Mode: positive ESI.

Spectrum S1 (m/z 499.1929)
151.038 : 86 (C8H7O3+) | 153.040 : 6 | 154.052 : 6 | 169.048 : 29 | 170.056 : 16 | 185.079 : 38 | 186.083 : 5 | 195.041 : 5 (C11H8NaO2+) | 215.121 : 3 | 221.150 : 3 | 229.010 : 5 (C10H6NaO5+) | 229.082 : 4 (C12H14NaO3+) | 233.040 : 8 | 236.068 : 4 | 239.088 : 4 (C10H16NaO5+) | 251.129 : 5 (C14H19O4+) | 253.073 : 9 | 283.048 : 5 | 289.053 : 4 | 289.146 : 4 | 295.076 : 13 (C12H16NaO7+) | 297.096 : 4 | 313.095 : 46 | 315.225 : 6 | 326.195 : 4 | 331.977 : 3 | 343.177 : 4 (C17H27O7+) | 344.170 : 3 | 349.185 : 3 | 352.046 : 6 | 381.240 : 4 | 399.111 : 4 | 447.268 : 4 | 483.295 : 6 | 497.228 : 9 | 499.193 : 100 (precursor)
ID: Ion formula probably C25H32NaO9+. Another ion of the same compound would help confirm this. Observed at 198 s.

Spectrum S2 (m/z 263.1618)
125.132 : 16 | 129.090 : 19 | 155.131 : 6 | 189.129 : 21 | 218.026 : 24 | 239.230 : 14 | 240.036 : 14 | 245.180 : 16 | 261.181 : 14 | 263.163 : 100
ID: Ion formula probably C14H24NaO3+. Another ion of the same compound would help confirm this. Observed at 309 s.

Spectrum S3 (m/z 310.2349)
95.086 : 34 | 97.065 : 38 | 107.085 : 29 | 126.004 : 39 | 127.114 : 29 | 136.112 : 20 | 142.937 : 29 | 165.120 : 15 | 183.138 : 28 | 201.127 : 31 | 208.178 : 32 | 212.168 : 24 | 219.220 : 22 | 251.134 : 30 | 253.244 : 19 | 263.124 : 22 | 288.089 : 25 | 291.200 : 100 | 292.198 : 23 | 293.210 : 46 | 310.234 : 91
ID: Precursor loses NH3 to 293.210. Fragments with one fitting formula: 107.085 C8H11+, 95.086 C7H11+. Formula: undetermined. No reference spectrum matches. Observed at 315 s.

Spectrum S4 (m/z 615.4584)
157.081 : 2 | 188.077 : 3 | 211.143 : 2 | 212.092 : 2 | 227.158 : 2 | 281.138 : 2 | 283.249 : 2 | 297.241 : 3 | 301.139 : 3 | 303.200 : 3 | 317.206 : 15 (C18H30NaO3+) | 318.210 : 2 | 319.135 : 2 | 319.223 : 100 (C18H32NaO3+) | 320.228 : 22 | 321.227 : 3 | 335.257 : 3 | 361.233 : 2 | 381.243 : 2 | 391.257 : 2 | 413.259 : 2 | 499.355 : 2 | 561.381 : 2 | 613.323 : 3 | 613.386 : 3 | 613.413 : 3
ID: Ion formula probably C36H64NaO6+. Observed at 382 s.

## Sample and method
Species: Homo sapiens
MS platform: maXis
Preparation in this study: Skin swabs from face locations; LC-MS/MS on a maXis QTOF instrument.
Sample: treatment: Colgate facial cleanser; material: facial skin swab; time: day 14, 84 hours after use
Study: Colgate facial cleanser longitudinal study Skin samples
